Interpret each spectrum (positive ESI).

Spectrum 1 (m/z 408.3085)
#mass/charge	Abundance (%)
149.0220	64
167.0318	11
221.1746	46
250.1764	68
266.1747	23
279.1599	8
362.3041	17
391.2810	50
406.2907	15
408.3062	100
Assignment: Mass differences fit NH3 to 391.2810, CH2O2 to 362.3041. No formula scored well. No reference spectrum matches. Observed at 3.1 min.

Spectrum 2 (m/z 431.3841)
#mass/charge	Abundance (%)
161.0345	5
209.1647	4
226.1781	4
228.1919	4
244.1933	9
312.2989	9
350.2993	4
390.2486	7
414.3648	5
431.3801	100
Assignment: No formula scored well. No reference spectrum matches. Observed at 3.1 min.

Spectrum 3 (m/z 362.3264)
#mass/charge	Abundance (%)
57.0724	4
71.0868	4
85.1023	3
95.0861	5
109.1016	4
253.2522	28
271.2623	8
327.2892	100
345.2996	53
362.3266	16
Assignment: Mass differences fit NH3 to 345.2996, H2O + NH3 to 327.2892. Likely the lipid MG 17:0 (C20H40O4, [M+NH4]+). Observed at 3.2 min.

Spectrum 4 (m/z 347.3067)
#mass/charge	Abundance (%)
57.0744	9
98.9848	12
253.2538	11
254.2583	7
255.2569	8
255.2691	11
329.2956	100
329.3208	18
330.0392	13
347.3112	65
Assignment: Mass differences fit H2O to 329.2956. Tentative composition C20H41O4+. What was isolated is the M+2 isotope of that ion. Observed at 3.3 min.

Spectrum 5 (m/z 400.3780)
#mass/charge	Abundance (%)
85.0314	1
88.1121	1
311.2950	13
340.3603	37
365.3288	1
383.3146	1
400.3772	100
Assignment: Ion formula C24H50NO3+; adduct and structure open. This scan alone may not settle the call. Observed at 3.3 min.

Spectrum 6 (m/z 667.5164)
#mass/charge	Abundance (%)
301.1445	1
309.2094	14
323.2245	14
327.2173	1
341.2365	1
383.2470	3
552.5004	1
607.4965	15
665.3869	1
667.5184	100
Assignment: Mass differences fit C2H4O2 to 607.4965. Ranked ion formulas (unconfirmed): C36H77O6P2+, score 0.24; C38H72N2O5P+, score 0.10. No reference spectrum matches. Observed at 3.3 min.

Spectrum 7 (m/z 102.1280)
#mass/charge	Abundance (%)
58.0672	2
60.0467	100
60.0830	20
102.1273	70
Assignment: Tentative composition C6H16N+. Observed at 3.4 min.

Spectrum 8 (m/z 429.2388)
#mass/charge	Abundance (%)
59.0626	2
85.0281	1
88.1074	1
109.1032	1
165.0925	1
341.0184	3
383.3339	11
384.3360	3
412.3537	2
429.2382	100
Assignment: Tentative composition C24H38KO4+. This ion alone may not settle the call. Observed at 3.4 min.

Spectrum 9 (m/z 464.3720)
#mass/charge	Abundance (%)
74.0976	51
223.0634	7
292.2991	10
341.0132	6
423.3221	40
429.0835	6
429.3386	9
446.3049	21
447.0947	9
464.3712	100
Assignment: Tentative composition C28H50NO4+. This scan alone may not settle the call. Observed at 3.4 min.

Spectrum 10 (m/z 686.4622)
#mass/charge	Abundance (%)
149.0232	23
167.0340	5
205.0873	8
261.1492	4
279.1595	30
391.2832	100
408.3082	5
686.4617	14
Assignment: Tentative composition C40H64NO8+. This ion alone may not settle the call. Observed at 3.4 min.

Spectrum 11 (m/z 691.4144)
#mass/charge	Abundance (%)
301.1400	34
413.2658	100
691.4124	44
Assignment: Tentative composition C40H60NaO8+. Observed at 3.4 min.

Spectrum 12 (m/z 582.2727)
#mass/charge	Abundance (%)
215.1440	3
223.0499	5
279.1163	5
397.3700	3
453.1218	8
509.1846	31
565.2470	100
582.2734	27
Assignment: Mass differences fit NH3 to 565.2470. Tentative composition C29H46NO7P2+. Observed at 3.5 min.

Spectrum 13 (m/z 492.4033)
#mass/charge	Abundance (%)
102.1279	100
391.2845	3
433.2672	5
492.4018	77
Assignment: Tentative composition C30H54NO4+. Observed at 3.6 min.

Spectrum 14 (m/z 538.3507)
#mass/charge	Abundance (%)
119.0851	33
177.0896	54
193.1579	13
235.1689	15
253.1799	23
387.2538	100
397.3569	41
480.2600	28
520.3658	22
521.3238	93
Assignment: Mass differences fit NH3 to 521.3238. Low-mass fragments fit 119.0851 C9H11+. No formula scored well. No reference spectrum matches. Observed at 3.7 min.

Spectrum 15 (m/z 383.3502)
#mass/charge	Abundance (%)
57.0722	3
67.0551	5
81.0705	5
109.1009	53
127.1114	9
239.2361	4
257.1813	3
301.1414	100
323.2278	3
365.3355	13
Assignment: Tentative composition C24H47O3+. Observed at 3.7 min.

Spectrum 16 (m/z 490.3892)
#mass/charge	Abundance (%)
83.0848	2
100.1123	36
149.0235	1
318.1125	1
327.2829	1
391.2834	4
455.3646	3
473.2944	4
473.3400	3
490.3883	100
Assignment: Tentative composition C30H52NO4+. This scan alone may not settle the call. Observed at 3.7 min.

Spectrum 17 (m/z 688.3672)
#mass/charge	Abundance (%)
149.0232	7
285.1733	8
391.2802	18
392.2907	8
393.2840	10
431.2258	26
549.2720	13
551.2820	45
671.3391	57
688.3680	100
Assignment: Mass differences fit NH3 to 671.3391. No formula scored well. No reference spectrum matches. Observed at 3.7 min.

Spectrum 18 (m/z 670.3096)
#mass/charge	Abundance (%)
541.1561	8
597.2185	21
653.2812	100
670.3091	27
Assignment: Mass differences fit NH3 to 653.2812. Ranked ion formulas (unconfirmed): C32H48NO14+, score 0.31. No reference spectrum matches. Observed at 3.7 min.

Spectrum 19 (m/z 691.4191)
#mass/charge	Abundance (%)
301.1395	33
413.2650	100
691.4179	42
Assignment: Tentative composition C40H60NaO8+. Observed at 3.8 min.

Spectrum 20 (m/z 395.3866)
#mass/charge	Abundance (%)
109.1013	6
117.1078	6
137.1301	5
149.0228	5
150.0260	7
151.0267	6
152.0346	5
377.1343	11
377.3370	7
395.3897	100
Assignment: Tentative composition C26H51O2+. This scan alone may not settle the call. Observed at 3.8 min.

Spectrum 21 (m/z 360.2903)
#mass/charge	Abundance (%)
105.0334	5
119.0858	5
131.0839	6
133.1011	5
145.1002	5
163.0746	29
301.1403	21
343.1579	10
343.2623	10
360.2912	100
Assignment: Tentative composition C23H38NO2+. This scan alone may not settle the call. Observed at 3.9 min.

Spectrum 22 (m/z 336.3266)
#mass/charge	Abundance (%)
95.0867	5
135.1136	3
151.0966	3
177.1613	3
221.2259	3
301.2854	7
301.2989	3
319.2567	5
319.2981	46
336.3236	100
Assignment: Fragments: 319.2981 C22H39O+, 221.2259 C16H29+. Tentative composition C22H42NO+. Observed at 3.9 min.

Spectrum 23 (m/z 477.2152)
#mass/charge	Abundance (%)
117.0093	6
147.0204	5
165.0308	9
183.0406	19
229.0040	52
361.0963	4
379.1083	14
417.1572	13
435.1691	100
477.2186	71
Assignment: Mass differences fit C3H6 to 435.1691. Peaks explained: 435.1691 C19H33O7P2+, 379.1083 C15H25O7P2+. Tentative composition C22H39O7P2+. Likely class: Benzene and substituted derivatives. Observed at 4.0 min.

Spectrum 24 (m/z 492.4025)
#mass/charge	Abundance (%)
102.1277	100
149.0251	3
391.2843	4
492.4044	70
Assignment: Tentative composition C30H54NO4+. Observed at 4.0 min.

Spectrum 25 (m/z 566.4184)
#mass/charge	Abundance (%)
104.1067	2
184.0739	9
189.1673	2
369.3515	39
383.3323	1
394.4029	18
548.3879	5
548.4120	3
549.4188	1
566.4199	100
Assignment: Tentatively the lipid LPC 21:0 (C29H60NO7P, [M+H]+). Observed at 4.0 min.

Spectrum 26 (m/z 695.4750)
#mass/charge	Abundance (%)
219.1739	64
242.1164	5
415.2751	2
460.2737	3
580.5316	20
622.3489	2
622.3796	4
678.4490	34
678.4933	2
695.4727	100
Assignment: Mass differences fit NH3 to 678.4490. Tentative composition C40H63N4O6+. Observed at 4.1 min.

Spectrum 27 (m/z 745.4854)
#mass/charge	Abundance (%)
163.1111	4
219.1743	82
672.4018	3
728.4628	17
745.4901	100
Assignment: Fragment formulas: 728.4628 C44H62N3O6+, 219.1743 C15H23O+. Tentatively CC(C)(C)c1cc(Cn2c(=O)n(Cc3cc(C(C)(C)C)c(O)c(C(C)(C)C)c3)c(=O)n(Cc3cc(C(C)(C)C)c(O)c(C(C)(C)C)c3)c2=O)ccc1O (C44H61N3O6, [M+NH4]+). Likely class: Benzene and substituted derivatives. Observed at 4.2 min.
Chance of each structure for C44H61N3O6 [M+NH4]+: CC(C)(C)c1cc(Cn2c(=O)n(Cc3cc(C(C)(C)C)c(O)c(C(C)(C)C)c3)c(=O)n(Cc3cc(C(C)(C)C)c(O)c(C(C)(C)C)c3)c2=O)ccc1O 67% | something else 33%

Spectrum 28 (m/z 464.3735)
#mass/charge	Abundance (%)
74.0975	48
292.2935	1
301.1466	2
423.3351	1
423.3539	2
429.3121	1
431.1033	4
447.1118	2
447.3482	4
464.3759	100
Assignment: Tentative composition C28H50NO4+. This scan alone may not settle the call. Observed at 4.2 min.

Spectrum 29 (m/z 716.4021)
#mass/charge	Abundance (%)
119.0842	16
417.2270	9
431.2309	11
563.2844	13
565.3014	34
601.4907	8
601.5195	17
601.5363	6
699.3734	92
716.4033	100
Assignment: Mass differences fit NH3 to 699.3734. Ranked ion formulas (unconfirmed): C43H55N3NaO5+, score 0.10; C43H53F3N3O3+, score 0.09. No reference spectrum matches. Observed at 4.2 min.

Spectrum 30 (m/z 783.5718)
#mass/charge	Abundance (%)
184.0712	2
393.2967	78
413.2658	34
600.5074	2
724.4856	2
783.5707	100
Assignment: Likely formula C46H80O8 ([M+Na]+, ion C46H80NaO8+). Observed at 4.2 min.

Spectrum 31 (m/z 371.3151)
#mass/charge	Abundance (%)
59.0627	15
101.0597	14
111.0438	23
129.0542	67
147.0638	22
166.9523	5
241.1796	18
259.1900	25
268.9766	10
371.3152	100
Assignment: Ion formula C22H43O4+; adduct and structure open. This scan alone may not settle the call. Observed at 4.3 min.

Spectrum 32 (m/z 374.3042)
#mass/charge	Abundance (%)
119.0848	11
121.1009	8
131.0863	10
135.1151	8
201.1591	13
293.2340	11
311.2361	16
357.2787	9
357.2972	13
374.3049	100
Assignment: Mass differences fit NH3 to 357.2787. Tentative composition C24H40NO2+. Observed at 4.3 min.

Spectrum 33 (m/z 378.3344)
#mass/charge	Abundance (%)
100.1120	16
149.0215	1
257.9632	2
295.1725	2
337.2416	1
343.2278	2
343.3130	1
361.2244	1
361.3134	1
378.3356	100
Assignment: Ion formula C24H44NO2+; adduct and structure open. This scan alone may not settle the call. Observed at 4.3 min.

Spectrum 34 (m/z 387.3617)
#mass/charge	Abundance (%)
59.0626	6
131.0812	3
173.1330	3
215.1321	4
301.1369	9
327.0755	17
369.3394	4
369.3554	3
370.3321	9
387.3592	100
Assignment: Ion formula C27H47O+; adduct and structure open. This scan alone may not settle the call. Observed at 4.3 min.

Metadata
Sample origin: Mus musculus
Material: sciatic nerve
Treatment: high-fat diet plus streptozotocin
Time: 24 weeks of age
Strain: C57BL/6
Data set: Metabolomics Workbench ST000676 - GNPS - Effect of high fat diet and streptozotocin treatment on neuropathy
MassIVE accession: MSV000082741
